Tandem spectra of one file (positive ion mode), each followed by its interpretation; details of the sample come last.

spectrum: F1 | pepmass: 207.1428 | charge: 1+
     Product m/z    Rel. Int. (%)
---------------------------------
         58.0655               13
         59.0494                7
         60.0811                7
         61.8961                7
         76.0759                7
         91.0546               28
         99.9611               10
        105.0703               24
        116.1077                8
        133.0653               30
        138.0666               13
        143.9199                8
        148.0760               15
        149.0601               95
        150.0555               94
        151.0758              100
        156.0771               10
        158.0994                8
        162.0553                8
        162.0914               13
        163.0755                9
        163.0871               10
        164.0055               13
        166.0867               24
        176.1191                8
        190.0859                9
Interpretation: Small ions: 59.0494 C3H7O+. tR 447 s.

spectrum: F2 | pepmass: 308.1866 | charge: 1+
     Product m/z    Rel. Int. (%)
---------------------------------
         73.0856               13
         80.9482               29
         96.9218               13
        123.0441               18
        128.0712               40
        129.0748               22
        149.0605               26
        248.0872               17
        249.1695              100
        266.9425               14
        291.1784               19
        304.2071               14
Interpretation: Small ions: 128.0712 C6H10NO2+, 123.0441 C7H7O2+. tR 717 s.

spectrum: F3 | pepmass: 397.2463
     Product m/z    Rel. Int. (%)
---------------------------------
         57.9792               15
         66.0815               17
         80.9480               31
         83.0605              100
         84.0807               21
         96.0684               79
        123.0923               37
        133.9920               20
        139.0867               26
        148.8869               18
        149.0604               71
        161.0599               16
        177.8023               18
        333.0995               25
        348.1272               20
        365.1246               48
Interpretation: Small ions: 139.0867 C7H11N2O+, 123.0923 C7H11N2+, 84.0807 C5H10N+, 83.0605 C4H7N2+. Possible markers: 84.0807 (lysine or pipecolate immonium). tR 808 s.

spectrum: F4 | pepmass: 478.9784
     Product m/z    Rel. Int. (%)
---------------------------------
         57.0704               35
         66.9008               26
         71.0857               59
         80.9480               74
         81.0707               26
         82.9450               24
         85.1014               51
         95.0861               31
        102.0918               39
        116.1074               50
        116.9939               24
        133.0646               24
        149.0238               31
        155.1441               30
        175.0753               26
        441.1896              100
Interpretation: Small ions: 116.1074 C6H14NO+, 102.0918 C5H12NO+, 95.0861 C7H11+, 85.1014 C6H13+, 71.0857 C5H11+, 57.0704 C4H9+. tR 925 s.

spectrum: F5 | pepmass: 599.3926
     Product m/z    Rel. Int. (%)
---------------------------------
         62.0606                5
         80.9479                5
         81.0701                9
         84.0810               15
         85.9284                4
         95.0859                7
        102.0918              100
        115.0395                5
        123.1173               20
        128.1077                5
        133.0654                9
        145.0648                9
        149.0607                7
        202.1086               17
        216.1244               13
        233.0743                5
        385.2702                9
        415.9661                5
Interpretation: Small ions: 123.1173 C9H15+, 115.0395 C5H7O3+, 102.0918 C5H12NO+, 95.0859 C7H11+, 84.0810 C5H10N+, 81.0701 C6H9+. tR 990 s.

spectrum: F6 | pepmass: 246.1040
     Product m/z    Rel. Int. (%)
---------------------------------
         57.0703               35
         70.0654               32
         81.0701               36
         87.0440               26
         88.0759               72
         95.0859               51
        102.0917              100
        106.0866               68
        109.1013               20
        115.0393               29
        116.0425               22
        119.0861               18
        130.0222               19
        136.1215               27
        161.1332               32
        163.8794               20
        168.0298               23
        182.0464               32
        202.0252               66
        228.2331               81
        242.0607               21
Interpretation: Small ions: 119.0861 C9H11+, 87.0440 C4H7O2+, 81.0701 C6H9+. tR 1022 s.

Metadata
Mass spectrometer: Q Exactive
Preparation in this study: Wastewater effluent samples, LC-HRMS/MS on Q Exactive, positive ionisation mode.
Method: positive mode LC-MS/MS Q Exactive
Material: wastewater effluent
Data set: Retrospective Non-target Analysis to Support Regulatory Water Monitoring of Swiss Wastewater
Keywords: wastewater, wastewater effluent
